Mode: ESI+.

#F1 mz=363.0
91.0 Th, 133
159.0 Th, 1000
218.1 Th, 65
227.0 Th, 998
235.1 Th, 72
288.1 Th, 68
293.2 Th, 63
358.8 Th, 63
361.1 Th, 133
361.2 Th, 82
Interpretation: Reads as inorganic or metal-containing ion. RT = 722 s

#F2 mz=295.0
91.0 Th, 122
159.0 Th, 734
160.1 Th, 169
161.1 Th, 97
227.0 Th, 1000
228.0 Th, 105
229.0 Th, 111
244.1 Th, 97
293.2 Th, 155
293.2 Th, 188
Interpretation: Reads as inorganic or metal-containing ion. RT = 693 s

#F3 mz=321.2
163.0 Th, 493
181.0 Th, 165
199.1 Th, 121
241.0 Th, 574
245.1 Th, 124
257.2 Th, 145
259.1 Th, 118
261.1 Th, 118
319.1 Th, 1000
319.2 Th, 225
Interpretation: Tentative composition C15H29O7+. The call may need more than this one scan. RT = 179 s

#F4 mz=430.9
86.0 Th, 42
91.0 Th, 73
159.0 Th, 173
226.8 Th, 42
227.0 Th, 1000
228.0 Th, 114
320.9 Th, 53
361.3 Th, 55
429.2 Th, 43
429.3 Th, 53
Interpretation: Reads as inorganic or metal-containing ion. RT = 720 s

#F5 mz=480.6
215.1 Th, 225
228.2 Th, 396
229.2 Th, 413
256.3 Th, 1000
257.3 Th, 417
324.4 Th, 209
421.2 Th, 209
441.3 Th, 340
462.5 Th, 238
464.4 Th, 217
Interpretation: Tentative composition C33H70N+. A better scan would help confirm this. RT = 719 s

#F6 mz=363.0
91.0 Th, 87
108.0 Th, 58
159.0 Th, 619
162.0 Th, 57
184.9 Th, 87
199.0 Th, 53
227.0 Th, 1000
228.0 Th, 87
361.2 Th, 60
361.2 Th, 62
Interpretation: Reads as inorganic or metal-containing ion. RT = 659 s

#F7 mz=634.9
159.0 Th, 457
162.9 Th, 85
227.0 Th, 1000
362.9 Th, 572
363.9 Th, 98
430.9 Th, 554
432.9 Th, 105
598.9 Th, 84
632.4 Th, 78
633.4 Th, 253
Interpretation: Reads as inorganic or metal-containing ion. RT = 729 s

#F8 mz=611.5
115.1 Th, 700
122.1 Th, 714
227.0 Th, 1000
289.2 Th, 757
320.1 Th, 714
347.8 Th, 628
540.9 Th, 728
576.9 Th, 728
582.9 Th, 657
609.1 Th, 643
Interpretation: Tentative composition C39H63O5+. A better scan would help confirm this. RT = 632 s

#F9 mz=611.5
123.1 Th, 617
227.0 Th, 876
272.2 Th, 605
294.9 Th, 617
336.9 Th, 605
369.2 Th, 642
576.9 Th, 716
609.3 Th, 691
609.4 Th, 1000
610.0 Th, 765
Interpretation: Tentative composition C39H63O5+. A better scan would help confirm this. RT = 630 s

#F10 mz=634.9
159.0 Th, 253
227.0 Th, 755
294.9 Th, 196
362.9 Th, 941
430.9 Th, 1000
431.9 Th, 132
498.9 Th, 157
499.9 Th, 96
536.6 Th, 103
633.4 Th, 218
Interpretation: Reads as inorganic or metal-containing ion. RT = 699 s

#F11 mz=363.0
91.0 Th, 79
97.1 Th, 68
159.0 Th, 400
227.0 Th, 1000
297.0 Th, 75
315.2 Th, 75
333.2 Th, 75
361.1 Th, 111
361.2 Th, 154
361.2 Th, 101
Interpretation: Reads as inorganic or metal-containing ion. RT = 627 s

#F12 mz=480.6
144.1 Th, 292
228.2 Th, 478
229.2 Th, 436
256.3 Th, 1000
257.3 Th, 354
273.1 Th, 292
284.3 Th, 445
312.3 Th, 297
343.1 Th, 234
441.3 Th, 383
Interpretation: Tentative composition C33H70N+. A better scan would help confirm this. RT = 717 s

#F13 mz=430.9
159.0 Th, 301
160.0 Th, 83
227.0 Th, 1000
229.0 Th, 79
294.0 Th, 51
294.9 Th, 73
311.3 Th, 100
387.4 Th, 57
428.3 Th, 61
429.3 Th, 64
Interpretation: Reads as inorganic or metal-containing ion. RT = 719 s

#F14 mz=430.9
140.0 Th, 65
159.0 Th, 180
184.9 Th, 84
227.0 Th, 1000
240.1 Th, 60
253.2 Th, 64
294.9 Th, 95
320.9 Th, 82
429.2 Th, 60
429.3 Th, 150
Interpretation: Reads as inorganic or metal-containing ion. RT = 656 s

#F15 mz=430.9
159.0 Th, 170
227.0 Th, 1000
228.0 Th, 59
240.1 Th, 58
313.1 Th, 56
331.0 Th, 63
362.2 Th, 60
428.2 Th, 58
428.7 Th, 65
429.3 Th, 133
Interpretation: Reads as inorganic or metal-containing ion. RT = 687 s

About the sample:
Sample origin: Cyanobacteria
Instrument: maXis
Preparation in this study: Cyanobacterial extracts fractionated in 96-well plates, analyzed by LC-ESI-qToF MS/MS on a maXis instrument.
Method: LC-ESI-qToF MS/MS, maXis
Study: Cyanobacteria
